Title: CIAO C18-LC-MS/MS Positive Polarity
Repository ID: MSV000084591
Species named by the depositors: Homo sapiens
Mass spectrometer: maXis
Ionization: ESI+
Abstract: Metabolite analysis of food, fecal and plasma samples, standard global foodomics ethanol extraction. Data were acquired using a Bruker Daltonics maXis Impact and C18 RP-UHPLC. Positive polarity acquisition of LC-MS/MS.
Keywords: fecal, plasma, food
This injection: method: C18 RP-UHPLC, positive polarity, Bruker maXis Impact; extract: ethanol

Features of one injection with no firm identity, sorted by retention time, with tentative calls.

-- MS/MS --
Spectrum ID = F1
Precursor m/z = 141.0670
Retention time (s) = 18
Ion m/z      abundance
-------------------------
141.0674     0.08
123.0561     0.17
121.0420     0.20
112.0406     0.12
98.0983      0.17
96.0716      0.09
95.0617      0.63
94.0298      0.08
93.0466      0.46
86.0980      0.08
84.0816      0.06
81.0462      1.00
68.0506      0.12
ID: [M+H]+ of C6H8N2O2; best candidate, uncertain: imidazole propionate, O=C(O)CCc1c[nH]cn1. Class: Azoles.
Structure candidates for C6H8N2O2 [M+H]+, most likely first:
imidazole propionate, O=C(O)CCc1c[nH]cn1 (67%)
other (33%)
Fragment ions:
68.0506 = C4H6N+ loss of C2H3NO2
81.0462 = C4H5N2+ loss of C2H4O2
94.0298 = C5H4NO+ loss of CH5NO
95.0617 = C5H7N2+ loss of CH2O2
112.0406 = C5H6NO2+ loss of CH3N
123.0561 = C6H7N2O+ loss of H2O
141.0674 = C6H9N2O2+ precursor

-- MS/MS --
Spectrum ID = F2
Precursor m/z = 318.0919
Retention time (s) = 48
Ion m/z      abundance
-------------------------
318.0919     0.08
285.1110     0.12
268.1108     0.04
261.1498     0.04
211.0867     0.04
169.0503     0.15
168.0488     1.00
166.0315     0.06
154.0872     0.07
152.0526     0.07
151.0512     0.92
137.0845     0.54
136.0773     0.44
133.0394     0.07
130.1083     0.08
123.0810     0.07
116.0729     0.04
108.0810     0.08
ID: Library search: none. Formula: undetermined. By mass alone: 136.0773 C8H10NO+, 108.0810 C7H10N+.

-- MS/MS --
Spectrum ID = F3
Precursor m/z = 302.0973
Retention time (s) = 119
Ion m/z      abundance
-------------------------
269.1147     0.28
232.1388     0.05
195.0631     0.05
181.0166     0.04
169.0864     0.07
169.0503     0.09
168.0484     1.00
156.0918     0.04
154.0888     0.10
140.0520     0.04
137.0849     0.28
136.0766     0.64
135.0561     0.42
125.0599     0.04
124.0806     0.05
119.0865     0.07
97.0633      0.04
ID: [M+H]+ of C15H15N3O2S; best candidate, uncertain: Cc1c[nH]c(CSc2nc3ccc(O)cc3[nH]2)c(C)c1=O. Class: Benzimidazoles.
Structure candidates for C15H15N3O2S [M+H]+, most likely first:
Cc1c[nH]c(CSc2nc3ccc(O)cc3[nH]2)c(C)c1=O (56%)
COc1ccnc(CSc2nc3c(O)cccc3[nH]2)c1C (in silico) (4%)
other (40%)
Fragment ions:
119.0865 = C9H11+ loss of C6H5N3O2S
135.0561 = C7H7N2O+ loss of C8H9NOS
136.0766 = C8H10NO+ loss of C7H6N2OS
137.0849 = C8H11NO+•
168.0484 = C8H10NOS+ loss of C7H6N2O

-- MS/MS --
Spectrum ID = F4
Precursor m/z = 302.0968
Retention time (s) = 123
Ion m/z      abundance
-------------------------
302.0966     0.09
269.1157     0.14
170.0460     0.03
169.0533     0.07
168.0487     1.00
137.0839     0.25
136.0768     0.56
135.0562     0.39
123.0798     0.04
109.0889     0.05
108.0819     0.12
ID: [M+H]+ of C15H15N3O2S; best candidate, uncertain: Cc1c[nH]c(CSc2nc3ccc(O)cc3[nH]2)c(C)c1=O. Class: Benzimidazoles.
Structure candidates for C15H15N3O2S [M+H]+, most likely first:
Cc1c[nH]c(CSc2nc3ccc(O)cc3[nH]2)c(C)c1=O (56%)
COc1ccnc(CSc2nc3c(O)cccc3[nH]2)c1C (in silico) (4%)
other (40%)
Fragment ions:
108.0819 = C7H10N+ loss of C8H6N2O2S
135.0562 = C7H7N2O+ loss of C8H9NOS
136.0768 = C8H10NO+ loss of C7H6N2OS
137.0839 = C8H11NO+•
168.0487 = C8H10NOS+ loss of C7H6N2O
302.0966 = C15H16N3O2S+ precursor

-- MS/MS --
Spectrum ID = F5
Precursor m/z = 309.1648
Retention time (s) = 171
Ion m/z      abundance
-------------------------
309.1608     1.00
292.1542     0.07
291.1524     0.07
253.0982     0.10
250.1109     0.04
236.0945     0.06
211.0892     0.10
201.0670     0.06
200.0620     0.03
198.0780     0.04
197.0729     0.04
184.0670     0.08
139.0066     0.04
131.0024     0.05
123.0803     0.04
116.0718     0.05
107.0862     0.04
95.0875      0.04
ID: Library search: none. Formula: undetermined. By mass alone: 116.0718 C5H10NO2+, 107.0862 C8H11+.

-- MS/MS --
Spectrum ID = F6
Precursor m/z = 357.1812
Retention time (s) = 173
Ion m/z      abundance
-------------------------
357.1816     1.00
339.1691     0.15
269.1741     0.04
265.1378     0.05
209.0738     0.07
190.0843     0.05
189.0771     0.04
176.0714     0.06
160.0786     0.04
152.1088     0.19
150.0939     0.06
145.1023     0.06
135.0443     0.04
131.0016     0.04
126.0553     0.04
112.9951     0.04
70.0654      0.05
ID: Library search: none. Formula: undetermined. By mass alone: 152.1088 C9H14NO+, 145.1023 C11H13+, 70.0654 C4H8N+.

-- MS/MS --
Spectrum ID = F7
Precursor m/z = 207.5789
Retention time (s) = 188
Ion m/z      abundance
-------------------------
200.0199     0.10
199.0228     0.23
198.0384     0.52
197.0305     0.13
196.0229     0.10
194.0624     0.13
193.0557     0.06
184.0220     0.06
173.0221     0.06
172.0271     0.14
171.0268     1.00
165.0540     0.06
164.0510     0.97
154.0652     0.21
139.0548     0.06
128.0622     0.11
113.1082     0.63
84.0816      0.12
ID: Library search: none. Formula: undetermined.

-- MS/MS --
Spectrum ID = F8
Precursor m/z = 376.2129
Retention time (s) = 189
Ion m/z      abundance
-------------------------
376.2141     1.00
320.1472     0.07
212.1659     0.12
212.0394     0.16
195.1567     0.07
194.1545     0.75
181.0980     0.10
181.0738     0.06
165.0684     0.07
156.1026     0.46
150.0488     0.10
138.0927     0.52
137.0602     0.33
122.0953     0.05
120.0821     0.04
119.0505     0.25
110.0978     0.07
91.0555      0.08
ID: C21H30NO5+; most likely C21H30NO5 as [M]+. No structure assigned. Class: Hydroxy acids and derivatives.
Fragment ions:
91.0555 = C7H7+
110.0978 = C7H12N+
119.0505 = C8H7O+
120.0821 = C8H10N+
137.0602 = C8H9O2+
138.0927 = C8H12NO+
156.1026 = C8H14NO2+
194.1545 = C12H20NO+ loss of C9H10O4
212.1659 = C12H22NO2+ loss of C9H8O3
376.2141 = C21H30NO5+ precursor

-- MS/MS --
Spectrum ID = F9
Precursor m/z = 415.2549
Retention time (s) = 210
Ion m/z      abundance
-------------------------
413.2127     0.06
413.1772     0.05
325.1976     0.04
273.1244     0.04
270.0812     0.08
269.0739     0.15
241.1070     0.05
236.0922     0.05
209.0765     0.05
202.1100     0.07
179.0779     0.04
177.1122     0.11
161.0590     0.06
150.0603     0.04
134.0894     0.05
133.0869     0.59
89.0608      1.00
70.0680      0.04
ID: Likely Nonaethylene glycol, OCCOCCOCCOCCOCCOCCOCCOCCOCCO (C18H38O10, [M+H]+).
Structure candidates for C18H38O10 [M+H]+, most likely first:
Nonaethylene glycol, OCCOCCOCCOCCOCCOCCOCCOCCOCCO (81%)
other (19%)
Fragment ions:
89.0608 = C4H9O2+
133.0869 = C6H13O3+

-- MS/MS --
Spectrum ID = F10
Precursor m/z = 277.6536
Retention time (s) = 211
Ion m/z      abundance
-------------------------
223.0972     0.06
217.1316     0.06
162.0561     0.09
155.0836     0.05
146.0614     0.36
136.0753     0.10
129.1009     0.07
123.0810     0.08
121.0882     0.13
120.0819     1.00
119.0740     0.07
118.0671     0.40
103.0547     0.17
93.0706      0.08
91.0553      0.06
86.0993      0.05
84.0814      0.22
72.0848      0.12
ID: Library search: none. Formula: undetermined.

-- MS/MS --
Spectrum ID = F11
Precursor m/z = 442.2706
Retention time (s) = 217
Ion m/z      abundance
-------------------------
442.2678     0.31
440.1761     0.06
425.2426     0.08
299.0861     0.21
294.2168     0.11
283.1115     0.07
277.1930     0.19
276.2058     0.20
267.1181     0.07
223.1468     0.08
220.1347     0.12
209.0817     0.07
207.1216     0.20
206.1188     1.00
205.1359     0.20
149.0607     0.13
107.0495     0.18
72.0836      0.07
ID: C25H36N3O4+; most likely C25H35N3O4 as [M+H]+. No structure assigned. Class: Phenols.
Structure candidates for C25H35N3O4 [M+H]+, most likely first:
NCCCCN(CCCNC(=O)CCc1ccc(O)cc1)C(=O)CCc1ccc(O)cc1 (in silico) (11%)
O=C(CCc1ccc(O)cc1)NCCCCNCCCNC(=O)CCc1ccc(O)cc1 (in silico) (5%)
other (84%)
Fragment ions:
107.0495 = C7H7O+
149.0607 = C9H9O2+
205.1359 = C12H17N2O+
206.1188 = C12H16NO2+
209.0817 = C11H13O4+
220.1347 = C13H18NO2+
223.1468 = C12H19N2O2+
277.1930 = C16H25N2O2+ loss of C9H11NO2
283.1115 = C16H15N2O3+ loss of C9H21NO

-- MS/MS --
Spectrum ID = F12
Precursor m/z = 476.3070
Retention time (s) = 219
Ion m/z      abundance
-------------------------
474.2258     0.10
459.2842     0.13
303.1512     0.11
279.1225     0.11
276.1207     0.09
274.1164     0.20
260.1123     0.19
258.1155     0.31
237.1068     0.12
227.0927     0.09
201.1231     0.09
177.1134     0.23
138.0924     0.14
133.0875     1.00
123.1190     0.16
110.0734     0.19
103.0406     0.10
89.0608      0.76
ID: Likely decaethylene glycol, OCCOCCOCCOCCOCCOCCOCCOCCOCCOCCO (C20H42O11, [M+NH4]+).
Structure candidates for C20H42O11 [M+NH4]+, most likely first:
decaethylene glycol, OCCOCCOCCOCCOCCOCCOCCOCCOCCOCCO (84%)
other (16%)
Fragment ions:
89.0608 = C4H9O2+
103.0406 = C4H7O3+
133.0875 = C6H13O3+
177.1134 = C8H17O4+
227.0927 = C11H15O5+
274.1164 = C8H20NO9+
459.2842 = C20H43O11+ loss of NH3

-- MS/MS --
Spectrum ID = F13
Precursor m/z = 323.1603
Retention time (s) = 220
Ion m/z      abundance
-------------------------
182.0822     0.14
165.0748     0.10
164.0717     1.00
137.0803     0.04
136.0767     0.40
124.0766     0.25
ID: Best ion formula, uncertain: C16H23N2O5+.
Fragment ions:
124.0766 = C7H10NO+ loss of C9H13NO4
136.0767 = C8H10NO+ loss of C8H13NO4
164.0717 = C9H10NO2+ loss of C7H13NO3
182.0822 = C9H12NO3+ loss of C7H11NO2

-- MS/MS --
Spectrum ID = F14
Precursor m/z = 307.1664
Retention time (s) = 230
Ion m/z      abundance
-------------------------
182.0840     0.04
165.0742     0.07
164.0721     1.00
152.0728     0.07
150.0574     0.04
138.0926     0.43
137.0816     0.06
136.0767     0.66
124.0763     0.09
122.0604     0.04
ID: Ion formula C16H23N2O4+; adduct and structure open. This scan alone may not settle the call.
Fragment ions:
124.0763 = C7H10NO+ loss of C9H13NO3
136.0767 = C8H10NO+ loss of C8H13NO3
138.0926 = C8H12NO+ loss of C8H11NO3
152.0728 = C8H10NO2+ loss of C8H13NO2
164.0721 = C9H10NO2+ loss of C7H13NO2

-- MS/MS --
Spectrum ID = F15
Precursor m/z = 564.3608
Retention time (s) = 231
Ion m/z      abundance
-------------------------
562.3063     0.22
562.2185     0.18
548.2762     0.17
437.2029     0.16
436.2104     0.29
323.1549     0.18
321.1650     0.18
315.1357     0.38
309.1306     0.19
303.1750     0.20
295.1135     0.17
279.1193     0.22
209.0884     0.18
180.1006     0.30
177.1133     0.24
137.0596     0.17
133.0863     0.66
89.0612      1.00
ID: Likely dodecaethylene glycol, OCCOCCOCCOCCOCCOCCOCCOCCOCCOCCOCCOCCO (C24H50O13, [M+NH4]+).
